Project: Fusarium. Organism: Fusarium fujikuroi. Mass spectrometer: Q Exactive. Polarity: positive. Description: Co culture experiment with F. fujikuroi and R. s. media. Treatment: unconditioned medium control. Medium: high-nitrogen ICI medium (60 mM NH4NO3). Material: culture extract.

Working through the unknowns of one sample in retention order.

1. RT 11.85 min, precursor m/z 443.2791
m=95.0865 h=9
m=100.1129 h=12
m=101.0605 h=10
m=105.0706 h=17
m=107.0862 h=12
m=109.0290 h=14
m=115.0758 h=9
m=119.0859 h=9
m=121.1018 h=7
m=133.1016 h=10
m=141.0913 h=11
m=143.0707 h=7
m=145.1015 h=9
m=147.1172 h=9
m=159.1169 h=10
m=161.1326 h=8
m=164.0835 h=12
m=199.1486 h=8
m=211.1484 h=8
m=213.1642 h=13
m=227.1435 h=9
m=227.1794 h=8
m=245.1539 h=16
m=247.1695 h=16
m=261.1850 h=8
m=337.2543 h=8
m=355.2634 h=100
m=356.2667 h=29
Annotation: Ion formula probably C27H39O5+.
Fragment ions: m/z 95.0865 C7H11+; m/z 101.0605 C5H9O2+; m/z 105.0706 C8H9+; m/z 107.0862 C8H11+; m/z 109.0290 C6H5O2+; m/z 115.0758 C6H11O2+; m/z 119.0859 C9H11+; m/z 121.1018 C9H13+; m/z 133.1016 C10H13+; m/z 141.0913 C8H13O2+; m/z 145.1015 C11H13+; m/z 147.1172 C11H15+; m/z 159.1169 C12H15+; m/z 161.1326 C12H17+; m/z 164.0835 C10H12O2+•; m/z 199.1486 C15H19+; m/z 211.1484 C16H19+; m/z 213.1642 C16H21+; m/z 227.1435 C16H19O+; m/z 227.1794 C17H23+; m/z 245.1539 C16H21O2+; m/z 247.1695 C16H23O2+; m/z 261.1850 C17H25O2+; m/z 337.2543 C24H33O+; m/z 355.2634 C24H35O2+ (loss of C3H4O3)
Structure candidates for C27H42O7 [M+H-2H2O]+, most likely first: CC(=O)C(=O)OC1CCC2(C)C(C1)CC(O)C1C2CC(O)C2(C)C(C(C)CCC(=O)O)CCC12, p=23%; COC(=O)CCC(C)C1CCC2C3C(OC=O)CC4CC(O)CCC4(C)C3CC(OC=O)C12C, p=4%; other, p=73%

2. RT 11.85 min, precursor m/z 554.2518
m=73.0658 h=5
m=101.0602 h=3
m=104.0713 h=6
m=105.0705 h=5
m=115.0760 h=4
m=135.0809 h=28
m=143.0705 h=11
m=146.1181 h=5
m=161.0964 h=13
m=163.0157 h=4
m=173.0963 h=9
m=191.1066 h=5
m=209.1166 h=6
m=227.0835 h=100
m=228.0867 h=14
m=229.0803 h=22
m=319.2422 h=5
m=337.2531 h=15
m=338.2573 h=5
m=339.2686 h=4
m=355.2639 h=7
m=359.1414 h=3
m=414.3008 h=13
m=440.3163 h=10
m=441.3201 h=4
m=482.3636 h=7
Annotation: Ion formula probably C28H41ClNO8+.
Fragment ions: m/z 73.0658 C4H9O+; m/z 105.0705 C8H9+; m/z 135.0809 C9H11O+; m/z 161.0964 C11H13O+; m/z 173.0963 C12H13O+; m/z 191.1066 C12H15O2+; m/z 227.0835 C12H16ClO2+; m/z 337.2531 C24H33O+; m/z 339.2686 C24H35O+; m/z 355.2639 C24H35O2+; m/z 414.3008 C26H40NO3+

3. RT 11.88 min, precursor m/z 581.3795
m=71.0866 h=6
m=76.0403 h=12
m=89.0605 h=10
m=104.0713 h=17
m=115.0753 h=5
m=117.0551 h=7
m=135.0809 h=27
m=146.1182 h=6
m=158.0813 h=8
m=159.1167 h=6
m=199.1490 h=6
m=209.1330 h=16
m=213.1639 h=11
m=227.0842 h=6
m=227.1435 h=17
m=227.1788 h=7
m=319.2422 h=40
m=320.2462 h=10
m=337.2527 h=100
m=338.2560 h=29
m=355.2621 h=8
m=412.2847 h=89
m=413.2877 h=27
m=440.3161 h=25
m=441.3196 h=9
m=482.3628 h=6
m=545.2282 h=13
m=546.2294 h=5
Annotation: Ion formula probably C31H53N2O8+. This ion alone may not settle the call.
Fragment ions: m/z 71.0866 C5H11+; m/z 76.0403 C2H6NO2+; m/z 104.0713 C4H10NO2+; m/z 115.0753 C6H11O2+; m/z 117.0551 C5H9O3+; m/z 135.0809 C9H11O+; m/z 146.1182 C7H16NO2+; m/z 158.0813 C7H12NO3+; m/z 159.1167 C12H15+; m/z 199.1490 C15H19+; m/z 209.1330 C16H17+; m/z 213.1639 C16H21+; m/z 227.1435 C16H19O+; m/z 319.2422 C24H31+; m/z 412.2847 C23H40O6+•; m/z 440.3161 C28H42NO3+

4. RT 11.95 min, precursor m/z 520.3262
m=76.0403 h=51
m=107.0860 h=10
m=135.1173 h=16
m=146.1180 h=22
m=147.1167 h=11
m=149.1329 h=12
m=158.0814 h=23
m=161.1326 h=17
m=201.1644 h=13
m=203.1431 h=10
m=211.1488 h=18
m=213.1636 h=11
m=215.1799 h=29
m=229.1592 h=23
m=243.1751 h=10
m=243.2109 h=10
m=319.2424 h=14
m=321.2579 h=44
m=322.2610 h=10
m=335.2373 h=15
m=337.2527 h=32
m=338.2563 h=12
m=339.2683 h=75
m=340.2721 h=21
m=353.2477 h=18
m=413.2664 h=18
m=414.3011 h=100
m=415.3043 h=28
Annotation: Ion C29H46NO7+, likely [M+H]+ of C29H45NO7; structure open.
Fragment ions: m/z 76.0403 C2H6NO2+; m/z 107.0860 C8H11+; m/z 135.1173 C10H15+; m/z 146.1180 C7H16NO2+; m/z 147.1167 C11H15+; m/z 149.1329 C11H17+; m/z 158.0814 C7H12NO3+; m/z 161.1326 C12H17+; m/z 201.1644 C15H21+; m/z 203.1431 C14H19O+; m/z 211.1488 C16H19+; m/z 213.1636 C16H21+; m/z 215.1799 C16H23+; m/z 229.1592 C16H21O+; m/z 243.1751 C17H23O+; m/z 243.2109 C18H27+; m/z 321.2579 C24H33+; m/z 337.2527 C24H33O+; m/z 339.2683 C24H35O+; m/z 353.2477 C24H33O2+; m/z 414.3011 C26H40NO3+
Structure candidates for C29H45NO7 [M+H]+, most likely first: CC(=O)C(=O)OC1CCC2(C)C(CCC3C2CC(O)C2(C)C(C(C)CCC(=O)NCC(=O)O)CCC32)C1 (in silico), p=10%; other, p=90%

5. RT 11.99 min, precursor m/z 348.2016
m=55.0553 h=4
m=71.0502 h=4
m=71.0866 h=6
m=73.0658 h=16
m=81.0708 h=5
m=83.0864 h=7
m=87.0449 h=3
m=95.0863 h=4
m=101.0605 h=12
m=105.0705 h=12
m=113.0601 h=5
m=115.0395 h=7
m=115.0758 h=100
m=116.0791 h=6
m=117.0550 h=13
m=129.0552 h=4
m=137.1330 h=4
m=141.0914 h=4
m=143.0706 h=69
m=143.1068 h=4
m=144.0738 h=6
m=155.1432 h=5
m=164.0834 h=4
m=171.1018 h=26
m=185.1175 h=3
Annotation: Ion C16H30NO7+, likely [M+NH4]+ of C16H26O7; structure open.
Fragment ions: m/z 71.0866 C5H11+; m/z 73.0658 C4H9O+; m/z 81.0708 C6H9+; m/z 83.0864 C6H11+; m/z 95.0863 C7H11+; m/z 101.0605 C5H9O2+; m/z 105.0705 C8H9+; m/z 113.0601 C6H9O2+; m/z 115.0395 C5H7O3+; m/z 115.0758 C6H11O2+; m/z 117.0550 C5H9O3+; m/z 129.0552 C6H9O3+; m/z 137.1330 C10H17+; m/z 155.1432 C10H19O+; m/z 171.1018 C9H15O3+

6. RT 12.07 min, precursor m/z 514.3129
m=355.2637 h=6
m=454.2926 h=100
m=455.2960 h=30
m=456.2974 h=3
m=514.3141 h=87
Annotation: Ion C28H45NNaO6+, likely [M+Na]+ of C28H45NO6; structure open. Class: Steroids and steroid derivatives.
Fragment ions: m/z 355.2637 C24H35O2+; m/z 454.2926 C26H41NNaO4+ (loss of C2H4O2); m/z 514.3141 C28H45NNaO6+ precursor

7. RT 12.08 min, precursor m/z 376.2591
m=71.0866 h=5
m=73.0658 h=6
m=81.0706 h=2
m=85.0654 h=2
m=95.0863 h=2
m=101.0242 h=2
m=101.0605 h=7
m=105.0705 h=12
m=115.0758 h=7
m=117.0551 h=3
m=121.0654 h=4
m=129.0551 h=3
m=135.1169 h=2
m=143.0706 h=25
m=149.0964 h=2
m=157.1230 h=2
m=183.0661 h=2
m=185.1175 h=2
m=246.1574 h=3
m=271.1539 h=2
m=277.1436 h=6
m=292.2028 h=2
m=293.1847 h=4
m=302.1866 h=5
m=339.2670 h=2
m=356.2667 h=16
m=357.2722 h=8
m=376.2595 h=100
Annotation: Ion C21H34N3O3+, likely [M+H]+ of C21H33N3O3; structure open.
Fragment ions: m/z 71.0866 C5H11+; m/z 73.0658 C4H9O+; m/z 81.0706 C6H9+; m/z 85.0654 C5H9O+; m/z 95.0863 C7H11+; m/z 101.0242 C4H5O3+; m/z 101.0605 C5H9O2+; m/z 105.0705 C8H9+; m/z 115.0758 C6H11O2+; m/z 117.0551 C5H9O3+; m/z 121.0654 C8H9O+; m/z 129.0551 C6H9O3+; m/z 135.1169 C10H15+; m/z 149.0964 C10H13O+; m/z 157.1230 C9H17O2+; m/z 185.1175 C10H17O3+; m/z 277.1436 C14H19N3O3+•; m/z 292.2028 C16H26N3O2+ (loss of C5H8O); m/z 302.1866 C17H24N3O2+ (loss of C4H10O); m/z 376.2595 C21H34N3O3+ precursor
Structure candidates for C21H33N3O3 [M+H]+, most likely first: CC(C)(C)C(=O)Nc1cc(NC(=O)C(C)(C)C)cc(NC(=O)C(C)(C)C)c1, p=33%; other, p=67%

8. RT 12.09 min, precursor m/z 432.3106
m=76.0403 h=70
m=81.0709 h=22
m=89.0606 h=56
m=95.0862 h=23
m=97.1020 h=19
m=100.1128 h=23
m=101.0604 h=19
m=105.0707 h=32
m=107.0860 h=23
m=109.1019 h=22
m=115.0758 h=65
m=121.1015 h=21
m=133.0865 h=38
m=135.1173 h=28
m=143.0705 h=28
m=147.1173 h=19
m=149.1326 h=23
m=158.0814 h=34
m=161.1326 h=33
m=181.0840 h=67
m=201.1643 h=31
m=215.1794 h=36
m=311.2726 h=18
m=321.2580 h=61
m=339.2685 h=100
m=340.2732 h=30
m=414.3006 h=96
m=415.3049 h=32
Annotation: Likely glycodeoxycholic acid, CC(CCC(=O)NCC(=O)O)C1CCC2C3CCC4CC(O)CCC4(C)C3CC(O)C12C or a close isomer (C26H43NO5, [M+H-H2O]+). Class: Steroids and steroid derivatives.
Fragment ions: m/z 76.0403 C2H6NO2+; m/z 81.0709 C6H9+; m/z 95.0862 C7H11+; m/z 97.1020 C7H13+; m/z 100.1128 C6H14N+; m/z 101.0604 C5H9O2+; m/z 105.0707 C8H9+; m/z 107.0860 C8H11+; m/z 109.1019 C8H13+; m/z 115.0758 C6H11O2+; m/z 121.1015 C9H13+; m/z 135.1173 C10H15+; m/z 147.1173 C11H15+; m/z 149.1326 C11H17+; m/z 158.0814 C7H12NO3+; m/z 161.1326 C12H17+; m/z 201.1643 C15H21+; m/z 215.1794 C16H23+; m/z 311.2726 C23H35+; m/z 321.2580 C24H33+; m/z 339.2685 C24H35O+ (loss of C2H7NO3); m/z 414.3006 C26H40NO3+ (loss of H2O)
Structure candidates for C26H43NO5 [M+H-H2O]+, most likely first: glycodeoxycholic acid, CC(CCC(=O)NCC(=O)O)C1CCC2C3CCC4CC(O)CCC4(C)C3CC(O)C12C, p=29%; Glycoursodeoxycholic acid, CC(CCC(=O)NCC(=O)O)C1CCC2C3C(O)CC4CC(O)CCC4(C)C3CCC12C, p=7%; other, p=64%

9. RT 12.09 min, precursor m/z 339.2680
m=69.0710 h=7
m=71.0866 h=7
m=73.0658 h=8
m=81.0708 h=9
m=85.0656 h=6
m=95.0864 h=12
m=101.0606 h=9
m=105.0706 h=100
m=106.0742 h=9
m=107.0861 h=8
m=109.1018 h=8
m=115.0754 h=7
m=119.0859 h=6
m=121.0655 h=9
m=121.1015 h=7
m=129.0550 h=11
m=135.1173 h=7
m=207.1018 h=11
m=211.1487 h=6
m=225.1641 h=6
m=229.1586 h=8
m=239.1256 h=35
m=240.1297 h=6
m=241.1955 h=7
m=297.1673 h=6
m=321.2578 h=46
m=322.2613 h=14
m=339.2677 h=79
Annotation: Ion formula probably C24H35O+. Possibly formed in the source.
Fragment ions: m/z 69.0710 C5H9+; m/z 71.0866 C5H11+; m/z 73.0658 C4H9O+; m/z 81.0708 C6H9+; m/z 85.0656 C5H9O+; m/z 95.0864 C7H11+; m/z 105.0706 C8H9+; m/z 107.0861 C8H11+; m/z 109.1018 C8H13+; m/z 119.0859 C9H11+; m/z 121.0655 C8H9O+; m/z 121.1015 C9H13+; m/z 135.1173 C10H15+; m/z 211.1487 C16H19+; m/z 225.1641 C17H21+; m/z 229.1586 C16H21O+; m/z 241.1955 C18H25+ (loss of C6H10O); m/z 321.2578 C24H33+ (loss of H2O); m/z 339.2677 C24H35O+ precursor

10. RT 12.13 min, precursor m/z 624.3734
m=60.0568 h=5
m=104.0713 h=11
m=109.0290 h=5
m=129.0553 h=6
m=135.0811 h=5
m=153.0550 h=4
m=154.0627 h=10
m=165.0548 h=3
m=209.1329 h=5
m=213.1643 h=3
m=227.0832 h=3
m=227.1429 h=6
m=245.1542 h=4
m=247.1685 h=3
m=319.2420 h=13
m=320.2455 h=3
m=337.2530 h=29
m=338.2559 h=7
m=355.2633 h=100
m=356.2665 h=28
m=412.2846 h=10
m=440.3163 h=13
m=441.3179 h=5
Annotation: Ion formula probably C33H54NO10+.
Fragment ions: m/z 104.0713 C4H10NO2+; m/z 109.0290 C6H5O2+; m/z 129.0553 C6H9O3+; m/z 135.0811 C9H11O+; m/z 153.0550 C8H9O3+; m/z 209.1329 C16H17+; m/z 227.1429 C16H19O+; m/z 245.1542 C16H21O2+; m/z 319.2420 C24H31+; m/z 337.2530 C24H33O+; m/z 355.2633 C24H35O2+; m/z 412.2846 C26H38NO3+; m/z 440.3163 C28H42NO3+

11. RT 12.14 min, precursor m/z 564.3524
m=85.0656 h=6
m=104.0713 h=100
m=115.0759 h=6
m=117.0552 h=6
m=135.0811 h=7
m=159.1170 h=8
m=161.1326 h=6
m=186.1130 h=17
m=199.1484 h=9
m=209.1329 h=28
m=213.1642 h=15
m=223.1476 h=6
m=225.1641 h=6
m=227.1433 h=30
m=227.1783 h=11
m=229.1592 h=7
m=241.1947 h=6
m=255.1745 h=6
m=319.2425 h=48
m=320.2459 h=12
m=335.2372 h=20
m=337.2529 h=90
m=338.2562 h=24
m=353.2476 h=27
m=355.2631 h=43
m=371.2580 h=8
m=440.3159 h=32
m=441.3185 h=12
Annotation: Ion C31H50NO8+, likely [M+H]+ of C31H49NO8; structure open.
Fragment ions: m/z 85.0656 C5H9O+; m/z 104.0713 C4H10NO2+; m/z 115.0759 C6H11O2+; m/z 117.0552 C5H9O3+; m/z 135.0811 C9H11O+; m/z 159.1170 C12H15+; m/z 161.1326 C12H17+; m/z 186.1130 C9H16NO3+; m/z 199.1484 C15H19+; m/z 209.1329 C16H17+; m/z 213.1642 C16H21+; m/z 225.1641 C17H21+; m/z 227.1433 C16H19O+; m/z 229.1592 C16H21O+; m/z 241.1947 C18H25+; m/z 255.1745 C18H23O+; m/z 337.2529 C24H33O+; m/z 353.2476 C24H33O2+; m/z 355.2631 C24H35O2+; m/z 371.2580 C24H35O3+; m/z 440.3159 C28H42NO3+
Structure candidates for C31H49NO8 [M+H]+, most likely first: CC(=O)CCC(=O)OC1CCC2(C)C(C1)CC(O)C1C2CC(O)C2(C)C(C(C)CCC(=O)NCC(=O)O)CCC12 (in silico), p=12%; CC(=O)CCC(=O)OC1CC2C(C(O)CC3CC(O)CCC32C)C2CCC(C(C)CCC(=O)NCC(=O)O)C12C (in silico), p=3%; other, p=85%

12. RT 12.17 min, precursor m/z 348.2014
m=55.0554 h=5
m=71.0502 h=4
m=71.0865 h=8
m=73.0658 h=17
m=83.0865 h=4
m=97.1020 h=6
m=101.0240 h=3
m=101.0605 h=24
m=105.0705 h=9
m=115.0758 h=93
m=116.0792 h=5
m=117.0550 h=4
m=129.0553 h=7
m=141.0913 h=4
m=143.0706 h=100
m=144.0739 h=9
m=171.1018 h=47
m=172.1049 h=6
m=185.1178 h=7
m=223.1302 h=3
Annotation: Ion C16H30NO7+, likely [M+NH4]+ of C16H26O7; structure open.
Fragment ions: m/z 71.0865 C5H11+; m/z 73.0658 C4H9O+; m/z 97.1020 C7H13+; m/z 101.0605 C5H9O2+; m/z 105.0705 C8H9+; m/z 115.0758 C6H11O2+; m/z 117.0550 C5H9O3+; m/z 129.0553 C6H9O3+; m/z 171.1018 C9H15O3+; m/z 185.1178 C10H17O3+

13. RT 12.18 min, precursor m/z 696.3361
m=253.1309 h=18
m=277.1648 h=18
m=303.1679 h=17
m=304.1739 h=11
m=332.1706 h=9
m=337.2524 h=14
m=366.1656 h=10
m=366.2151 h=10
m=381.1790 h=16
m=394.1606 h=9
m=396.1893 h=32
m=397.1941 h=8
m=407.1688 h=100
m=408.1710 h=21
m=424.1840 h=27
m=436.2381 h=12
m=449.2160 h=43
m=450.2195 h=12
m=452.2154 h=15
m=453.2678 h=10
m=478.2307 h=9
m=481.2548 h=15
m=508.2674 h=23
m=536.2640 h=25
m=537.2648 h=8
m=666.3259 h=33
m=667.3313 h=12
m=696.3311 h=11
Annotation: Ion C37H47N5NaO7+, likely [M+Na]+ of C37H47N5O7; structure open. This ion alone may not settle the call.
Fragment ions: m/z 407.1688 C20H24N4NaO4+; m/z 449.2160 C23H30N4NaO4+; m/z 666.3259 C36H45N5NaO6+ (loss of CH2O); m/z 696.3311 C37H47N5NaO7+ precursor

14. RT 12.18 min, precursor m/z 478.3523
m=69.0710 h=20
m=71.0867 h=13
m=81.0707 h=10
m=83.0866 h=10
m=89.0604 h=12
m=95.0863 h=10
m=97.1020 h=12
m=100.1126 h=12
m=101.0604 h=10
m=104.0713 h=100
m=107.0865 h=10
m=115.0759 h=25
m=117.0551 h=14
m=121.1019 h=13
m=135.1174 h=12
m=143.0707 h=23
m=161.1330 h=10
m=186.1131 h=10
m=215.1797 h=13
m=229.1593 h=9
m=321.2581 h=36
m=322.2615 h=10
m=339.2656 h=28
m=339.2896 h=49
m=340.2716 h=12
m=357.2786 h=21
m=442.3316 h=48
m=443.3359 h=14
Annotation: Ion C28H48NO5+, likely [M+H]+ of C28H47NO5; structure open.
Fragment ions: m/z 69.0710 C5H9+; m/z 71.0867 C5H11+; m/z 81.0707 C6H9+; m/z 83.0866 C6H11+; m/z 95.0863 C7H11+; m/z 97.1020 C7H13+; m/z 100.1126 C6H14N+; m/z 101.0604 C5H9O2+; m/z 104.0713 C4H10NO2+; m/z 107.0865 C8H11+; m/z 115.0759 C6H11O2+; m/z 117.0551 C5H9O3+; m/z 121.1019 C9H13+; m/z 135.1174 C10H15+; m/z 161.1330 C12H17+; m/z 186.1131 C9H16NO3+; m/z 215.1797 C16H23+; m/z 229.1593 C16H21O+; m/z 339.2896 C21H39O3+; m/z 357.2786 C24H37O2+; m/z 442.3316 C28H44NO3+ (loss of 2 H2O)

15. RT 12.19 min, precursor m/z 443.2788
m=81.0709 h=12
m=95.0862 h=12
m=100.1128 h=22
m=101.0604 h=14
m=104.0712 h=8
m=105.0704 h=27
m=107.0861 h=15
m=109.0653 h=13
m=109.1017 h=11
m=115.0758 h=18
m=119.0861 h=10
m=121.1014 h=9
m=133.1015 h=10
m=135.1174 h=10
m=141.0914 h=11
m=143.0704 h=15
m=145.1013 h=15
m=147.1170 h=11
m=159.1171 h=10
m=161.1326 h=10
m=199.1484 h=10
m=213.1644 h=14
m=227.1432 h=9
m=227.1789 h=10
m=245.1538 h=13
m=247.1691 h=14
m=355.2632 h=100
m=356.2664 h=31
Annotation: Ion formula probably C27H39O5+.
Fragment ions: m/z 81.0709 C6H9+; m/z 95.0862 C7H11+; m/z 101.0604 C5H9O2+; m/z 105.0704 C8H9+; m/z 107.0861 C8H11+; m/z 109.0653 C7H9O+; m/z 109.1017 C8H13+; m/z 115.0758 C6H11O2+; m/z 119.0861 C9H11+; m/z 121.1014 C9H13+; m/z 133.1015 C10H13+; m/z 135.1174 C10H15+; m/z 141.0914 C8H13O2+; m/z 145.1013 C11H13+; m/z 147.1170 C11H15+; m/z 159.1171 C12H15+; m/z 161.1326 C12H17+; m/z 199.1484 C15H19+; m/z 213.1644 C16H21+; m/z 227.1432 C16H19O+; m/z 227.1789 C17H23+; m/z 245.1538 C16H21O2+; m/z 247.1691 C16H23O2+; m/z 355.2632 C24H35O2+ (loss of C3H4O3)
Structure candidates for C27H42O7 [M+H-2H2O]+, most likely first: CC(=O)C(=O)OC1CCC2(C)C(C1)CC(O)C1C2CC(O)C2(C)C(C(C)CCC(=O)O)CCC12, p=23%; COC(=O)CCC(C)C1CCC2C3C(OC=O)CC4CC(O)CCC4(C)C3CC(OC=O)C12C, p=4%; other, p=73%

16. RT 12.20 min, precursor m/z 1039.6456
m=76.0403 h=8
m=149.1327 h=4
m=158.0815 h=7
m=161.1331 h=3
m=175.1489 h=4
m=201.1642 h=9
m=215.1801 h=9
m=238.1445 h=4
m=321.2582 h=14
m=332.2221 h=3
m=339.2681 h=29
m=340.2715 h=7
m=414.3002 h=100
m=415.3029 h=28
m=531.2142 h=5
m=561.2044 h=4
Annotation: Ion C58H91N2O14+, likely [2M+H]+ of C29H45NO7; structure open. This ion alone may not settle the call.
Fragment ions: m/z 76.0403 C2H6NO2+; m/z 158.0815 C7H12NO3+; m/z 175.1489 C13H19+; m/z 201.1642 C15H21+; m/z 215.1801 C16H23+; m/z 321.2582 C24H33+; m/z 339.2681 C24H35O+; m/z 414.3002 C26H40NO3+

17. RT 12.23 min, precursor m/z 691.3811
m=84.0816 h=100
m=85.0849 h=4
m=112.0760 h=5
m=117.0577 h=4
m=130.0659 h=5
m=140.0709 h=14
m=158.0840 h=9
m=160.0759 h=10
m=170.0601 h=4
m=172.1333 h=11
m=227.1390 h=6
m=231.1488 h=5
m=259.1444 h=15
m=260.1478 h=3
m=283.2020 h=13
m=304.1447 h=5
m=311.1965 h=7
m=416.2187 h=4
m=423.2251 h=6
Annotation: Ion formula probably C37H51N6O7+. This ion alone may not settle the call.
Fragment ions: m/z 84.0816 C5H10N+; m/z 112.0760 C6H10NO+; m/z 130.0659 C9H8N+; m/z 140.0709 C7H10NO2+; m/z 160.0759 C10H10NO+; m/z 172.1333 C9H18NO2+; m/z 227.1390 C11H19N2O3+; m/z 259.1444 C15H19N2O2+; m/z 283.2020 C15H27N2O3+; m/z 304.1447 C19H18N3O+; m/z 311.1965 C16H27N2O4+; m/z 423.2251 C20H31N4O6+

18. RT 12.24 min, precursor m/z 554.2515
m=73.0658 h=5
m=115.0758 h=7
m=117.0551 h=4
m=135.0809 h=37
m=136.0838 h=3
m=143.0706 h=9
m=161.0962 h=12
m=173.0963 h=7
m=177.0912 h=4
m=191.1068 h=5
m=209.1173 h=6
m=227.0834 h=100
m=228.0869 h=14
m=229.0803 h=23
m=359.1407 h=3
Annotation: Ion formula probably C28H41ClNO8+.
Fragment ions: m/z 73.0658 C4H9O+; m/z 115.0758 C6H11O2+; m/z 117.0551 C5H9O3+; m/z 135.0809 C9H11O+; m/z 161.0962 C11H13O+; m/z 173.0963 C12H13O+; m/z 177.0912 C11H13O2+; m/z 191.1068 C12H15O2+; m/z 209.1173 C12H17O3+; m/z 227.0834 C12H16ClO2+

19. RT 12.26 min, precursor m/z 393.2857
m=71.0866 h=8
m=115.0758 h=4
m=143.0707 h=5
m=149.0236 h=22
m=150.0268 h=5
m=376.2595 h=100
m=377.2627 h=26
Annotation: Ion formula probably C21H37N4O3+.
Fragment ions: m/z 71.0866 C5H11+; m/z 149.0236 C8H5O3+; m/z 376.2595 C21H34N3O3+ (loss of NH3)
Structure candidates for C21H33N3O3 [M+NH4]+, most likely first: CC(C)(C)C(=O)Nc1cc(NC(=O)C(C)(C)C)cc(NC(=O)C(C)(C)C)c1, p=25%; other, p=75%
